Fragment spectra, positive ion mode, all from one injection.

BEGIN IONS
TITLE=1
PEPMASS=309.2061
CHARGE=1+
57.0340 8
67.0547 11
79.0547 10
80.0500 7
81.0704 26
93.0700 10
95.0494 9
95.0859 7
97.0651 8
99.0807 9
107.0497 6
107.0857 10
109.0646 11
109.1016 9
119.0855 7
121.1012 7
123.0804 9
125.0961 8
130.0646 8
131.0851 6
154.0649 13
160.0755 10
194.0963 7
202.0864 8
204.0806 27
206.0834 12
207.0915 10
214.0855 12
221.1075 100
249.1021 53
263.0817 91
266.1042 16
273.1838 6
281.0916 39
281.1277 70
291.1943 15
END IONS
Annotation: Ion formula C18H29O4+; adduct and structure open. This ion alone may not settle the call. Much of the strong signal is not assigned to this ion. Retention time: 3.7 min.

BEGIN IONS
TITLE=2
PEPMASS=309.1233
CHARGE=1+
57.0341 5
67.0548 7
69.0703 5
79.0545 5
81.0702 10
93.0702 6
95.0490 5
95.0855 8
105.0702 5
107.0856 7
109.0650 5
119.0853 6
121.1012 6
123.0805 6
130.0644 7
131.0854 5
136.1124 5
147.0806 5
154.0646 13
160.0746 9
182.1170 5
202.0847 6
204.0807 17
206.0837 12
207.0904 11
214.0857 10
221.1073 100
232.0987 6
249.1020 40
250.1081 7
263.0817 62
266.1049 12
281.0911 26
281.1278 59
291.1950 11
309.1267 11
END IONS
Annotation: Likely formula C18H16N2O3 ([M+H]+, ion C18H17N2O3+). Retention time: 3.8 min.
Annotated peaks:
57.0341 = C3H5O+
67.0548 = C5H7+
69.0703 = C5H9+
79.0545 = C6H7+
81.0702 = C6H9+
93.0702 = C7H9+
95.0490 = C6H7O+
95.0855 = C7H11+
105.0702 = C8H9+
107.0856 = C8H11+
109.0650 = C7H9O+
119.0853 = C9H11+ loss of C9H6N2O3
123.0805 = C8H11O+ loss of C10H6N2O2
131.0854 = C10H11+ loss of C8H6N2O3
147.0806 = C10H11O+ loss of C8H6N2O2
154.0646 = C11H8N+ loss of C7H9NO3
204.0807 = C15H10N+ loss of C3H7NO3
206.0837 = C14H10N2+•
207.0904 = C11H13NO3+•
221.1073 = C15H13N2+ loss of C3H4O3
249.1020 = C16H13N2O+ loss of C2H4O2
263.0817 = C16H11N2O2+ loss of C2H6O
266.1049 = C16H14N2O2+•
309.1267 = precursor

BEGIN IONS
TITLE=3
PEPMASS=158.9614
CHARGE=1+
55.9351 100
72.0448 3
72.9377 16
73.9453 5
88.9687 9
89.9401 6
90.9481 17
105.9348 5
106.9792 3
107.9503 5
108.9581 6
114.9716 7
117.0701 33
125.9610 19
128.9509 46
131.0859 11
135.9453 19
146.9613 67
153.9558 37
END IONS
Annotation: Reads as inorganic or metal-containing ion. Retention time: 3.8 min.

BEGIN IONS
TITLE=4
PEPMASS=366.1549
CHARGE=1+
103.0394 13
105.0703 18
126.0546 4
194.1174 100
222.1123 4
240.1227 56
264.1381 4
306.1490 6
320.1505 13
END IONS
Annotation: Likely formula C18H23NO7 ([M+H]+, ion C18H24NO7+). Likely class: Carboxylic acids and derivatives. Retention time: 3.8 min.
Annotated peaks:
103.0394 = C4H7O3+
105.0703 = C8H9+
126.0546 = C6H8NO2+
194.1174 = C11H16NO2+ loss of C7H8O5
222.1123 = C12H16NO3+ loss of C6H8O4
240.1227 = C12H18NO4+ loss of C6H6O3
320.1505 = C17H22NO5+ loss of CH2O2

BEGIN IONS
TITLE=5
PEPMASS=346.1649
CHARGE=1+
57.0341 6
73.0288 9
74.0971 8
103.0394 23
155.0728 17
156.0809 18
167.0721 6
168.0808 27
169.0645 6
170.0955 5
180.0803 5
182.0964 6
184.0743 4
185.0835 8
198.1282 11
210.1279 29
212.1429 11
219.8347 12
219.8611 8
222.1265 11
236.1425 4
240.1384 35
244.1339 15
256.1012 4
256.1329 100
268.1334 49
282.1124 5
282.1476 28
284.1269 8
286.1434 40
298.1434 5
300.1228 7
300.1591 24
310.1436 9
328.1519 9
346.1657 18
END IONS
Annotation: Likely formula C19H23NO5 ([M+H]+, ion C19H24NO5+). Retention time: 3.8 min.
Annotated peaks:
57.0341 = C3H5O+
73.0288 = C3H5O2+
74.0971 = C4H12N+
103.0394 = C4H7O3+
155.0728 = C11H9N+•
156.0809 = C11H10N+ loss of C8H14O5
168.0808 = C12H10N+ loss of C7H14O5
169.0645 = C12H9O+ loss of C7H15NO4
180.0803 = C13H10N+ loss of C6H14O5
182.0964 = C13H12N+ loss of C6H12O5
198.1282 = C14H16N+ loss of C5H8O5
210.1279 = C15H16N+ loss of C4H8O5
212.1429 = C15H18N+ loss of C4H6O5
222.1265 = C13H18O3+•
240.1384 = C16H18NO+ loss of C3H6O4
244.1339 = C15H18NO2+ loss of C4H6O3
256.1329 = C16H18NO2+ loss of C3H6O3
268.1334 = C17H18NO2+ loss of C2H6O3
282.1124 = C17H16NO3+ loss of C2H8O2
282.1476 = C15H22O5+•
298.1434 = C18H20NO3+ loss of CH4O2
300.1228 = C17H18NO4+ loss of C2H6O
300.1591 = C18H22NO3+ loss of CH2O2
310.1436 = C19H20NO3+ loss of 2 H2O
346.1657 = precursor

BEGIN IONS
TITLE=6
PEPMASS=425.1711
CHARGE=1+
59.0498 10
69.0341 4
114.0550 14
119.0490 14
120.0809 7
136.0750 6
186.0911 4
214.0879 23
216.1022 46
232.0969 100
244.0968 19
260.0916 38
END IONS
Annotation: Likely formula C23H24N2O6 ([M+H]+, ion C23H25N2O6+). Likely class: Carboxylic acids and derivatives. Retention time: 3.8 min.
Annotated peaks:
59.0498 = C3H7O+
69.0341 = C4H5O+
114.0550 = C5H8NO2+
119.0490 = C8H7O+
120.0809 = C8H10N+
186.0911 = C12H12NO+
216.1022 = C13H14NO2+
232.0969 = C13H14NO3+ loss of C10H11NO3
244.0968 = C14H14NO3+ loss of C9H11NO3
260.0916 = C14H14NO4+ loss of C9H11NO2

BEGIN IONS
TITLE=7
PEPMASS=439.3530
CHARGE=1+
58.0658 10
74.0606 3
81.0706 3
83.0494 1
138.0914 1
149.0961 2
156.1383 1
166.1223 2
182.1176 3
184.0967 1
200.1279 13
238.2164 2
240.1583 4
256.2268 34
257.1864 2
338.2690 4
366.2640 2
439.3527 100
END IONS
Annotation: Tentatively CC1(C)CC2(CC(C)(C)N1)OC1(CCCCCCCCCCC1)N(CC(O)CO)C2=O (C25H46N2O4, [M+H]+). Likely class: Azaspirodecane derivatives. Retention time: 3.8 min.
Candidates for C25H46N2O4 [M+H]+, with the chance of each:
CC1(C)CC2(CC(C)(C)N1)OC1(CCCCCCCCCCC1)N(CC(O)CO)C2=O: 62%
something else: 38%
Annotated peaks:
58.0658 = C3H8N+
74.0606 = C3H8NO+
81.0706 = C6H9+
149.0961 = C10H13O+
156.1383 = C9H18NO+
166.1223 = C10H16NO+
182.1176 = C10H16NO2+
200.1279 = C10H18NO3+
238.2164 = C15H28NO+
256.2268 = C15H30NO2+ loss of C10H17NO2
257.1864 = C13H25N2O3+ loss of C12H22O
338.2690 = C20H36NO3+ loss of C5H11NO
366.2640 = C21H36NO4+ loss of C4H11N
439.3527 = precursor

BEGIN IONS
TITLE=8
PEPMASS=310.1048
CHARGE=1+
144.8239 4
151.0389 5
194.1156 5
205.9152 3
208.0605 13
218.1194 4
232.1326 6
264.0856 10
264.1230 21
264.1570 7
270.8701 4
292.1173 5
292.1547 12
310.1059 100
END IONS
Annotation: Ion formula C16H17NNaO4+; adduct and structure open. This ion alone may not settle the call. Retention time: 3.8 min.

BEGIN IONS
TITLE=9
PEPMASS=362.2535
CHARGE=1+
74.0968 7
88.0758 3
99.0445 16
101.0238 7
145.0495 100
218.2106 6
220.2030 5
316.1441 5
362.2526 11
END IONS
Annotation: Tentative composition C18H36NO6+. Retention time: 3.8 min.
Annotated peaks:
74.0968 = C4H12N+
99.0445 = C5H7O2+
101.0238 = C4H5O3+
145.0495 = C6H9O4+
362.2526 = precursor

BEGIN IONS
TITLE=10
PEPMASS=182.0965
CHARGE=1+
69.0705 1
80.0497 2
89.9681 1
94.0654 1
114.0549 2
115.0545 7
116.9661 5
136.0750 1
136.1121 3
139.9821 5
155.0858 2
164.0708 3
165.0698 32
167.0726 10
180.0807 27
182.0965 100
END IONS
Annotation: Ion formula C13H12N+; adduct and structure open. Retention time: 3.8 min.

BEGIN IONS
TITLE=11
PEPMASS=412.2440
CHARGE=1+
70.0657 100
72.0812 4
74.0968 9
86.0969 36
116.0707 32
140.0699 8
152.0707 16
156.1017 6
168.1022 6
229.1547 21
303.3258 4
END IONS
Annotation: [M+H]+ of C20H33N3O6; a weak lead is CCCNC(=O)C1OC1C(=O)NC(C(=O)N1CCCC1C(=O)OCC)C(C)CC or something close to it. Retention time: 3.8 min.
Annotated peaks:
70.0657 = C4H8N+
72.0812 = C4H10N+
74.0968 = C4H12N+
86.0969 = C5H12N+
116.0707 = C5H10NO2+
140.0699 = C7H10NO2+
152.0707 = C8H10NO2+
156.1017 = C8H14NO2+
168.1022 = C9H14NO2+
229.1547 = C11H21N2O3+ loss of C9H13NO3

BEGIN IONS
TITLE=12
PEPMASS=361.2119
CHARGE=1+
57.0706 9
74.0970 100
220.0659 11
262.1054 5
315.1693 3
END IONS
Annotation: Tentative composition C20H29N2O4+. Retention time: 3.8 min.
Annotated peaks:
57.0706 = C4H9+
74.0970 = C4H12N+

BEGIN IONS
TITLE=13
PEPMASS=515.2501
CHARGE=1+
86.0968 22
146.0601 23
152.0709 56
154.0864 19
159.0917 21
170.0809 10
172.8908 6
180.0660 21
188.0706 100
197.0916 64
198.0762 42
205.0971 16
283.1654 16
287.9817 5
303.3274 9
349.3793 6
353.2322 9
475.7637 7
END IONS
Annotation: Small ions: 159.0917 C10H11N2+, 154.0864 C8H12NO2+, 152.0709 C8H10NO2+, 86.0968 C5H12N+. Often a marker: 159.0917 (tryptophan immonium), 86.0968 (leucine or isoleucine immonium); isomers are possible. Formula: undetermined. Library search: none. Retention time: 3.9 min.

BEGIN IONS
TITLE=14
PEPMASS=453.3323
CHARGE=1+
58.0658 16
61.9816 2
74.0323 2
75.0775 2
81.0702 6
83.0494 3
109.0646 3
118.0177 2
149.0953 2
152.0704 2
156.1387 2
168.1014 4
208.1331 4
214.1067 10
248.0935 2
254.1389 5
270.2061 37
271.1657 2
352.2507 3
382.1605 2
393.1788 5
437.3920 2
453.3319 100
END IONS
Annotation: Small ions: 156.1387 C9H18NO+, 109.0646 C7H9O+, 83.0494 C5H7O+, 81.0702 C6H9+. Formula: undetermined. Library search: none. Retention time: 3.9 min.

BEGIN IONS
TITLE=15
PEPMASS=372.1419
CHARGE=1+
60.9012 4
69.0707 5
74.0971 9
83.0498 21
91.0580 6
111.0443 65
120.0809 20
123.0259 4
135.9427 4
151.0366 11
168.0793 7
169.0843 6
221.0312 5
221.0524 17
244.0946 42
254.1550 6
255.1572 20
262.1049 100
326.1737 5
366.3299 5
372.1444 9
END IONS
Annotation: Tentative composition C18H23NNaO6+. This ion alone may not settle the call. Retention time: 3.9 min.
Annotated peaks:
69.0707 = C5H9+
74.0971 = C4H12N+
83.0498 = C5H7O+
111.0443 = C6H7O2+
120.0809 = C8H10N+
151.0366 = C6H8NaO3+
168.0793 = C10H11NNa+
169.0843 = C7H14NaO3+
244.0946 = C12H15NNaO3+ loss of C6H8O3
254.1550 = C17H20NO+ loss of CH3NaO5
262.1049 = C12H17NNaO4+ loss of C6H6O2
372.1444 = precursor

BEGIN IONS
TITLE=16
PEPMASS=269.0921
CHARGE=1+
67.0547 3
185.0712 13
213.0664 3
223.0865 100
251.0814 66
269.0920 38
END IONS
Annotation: Tentatively 4-oxo-4-(9H-pyrido[3,4-b]indol-1-yl)butanoic acid, O=C(O)CCC(=O)c1nccc2c1[nH]c1ccccc12 (C15H12N2O3, [M+H]+). Retention time: 3.9 min.
Candidates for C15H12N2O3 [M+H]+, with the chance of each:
4-oxo-4-(9H-pyrido[3,4-b]indol-1-yl)butanoic acid, O=C(O)CCC(=O)c1nccc2c1[nH]c1ccccc12: 54%
something else: 46%
Annotated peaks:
185.0712 = C11H9N2O+ loss of C4H4O2
223.0865 = C14H11N2O+ loss of CH2O2
251.0814 = C15H11N2O2+ loss of H2O
269.0920 = precursor

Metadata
Listed for the study as a whole: Botrytis cinerea, Bacillus subtilis
MS platform: Q Exactive HF
Study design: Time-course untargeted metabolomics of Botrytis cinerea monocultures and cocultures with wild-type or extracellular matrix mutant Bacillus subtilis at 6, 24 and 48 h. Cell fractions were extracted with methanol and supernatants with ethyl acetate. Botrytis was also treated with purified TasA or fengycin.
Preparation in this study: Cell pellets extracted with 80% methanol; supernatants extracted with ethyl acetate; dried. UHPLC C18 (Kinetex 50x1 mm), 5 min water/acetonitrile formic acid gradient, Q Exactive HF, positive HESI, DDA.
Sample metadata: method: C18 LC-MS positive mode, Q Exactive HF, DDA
Title: Botrytis-Bacillus - Interaction
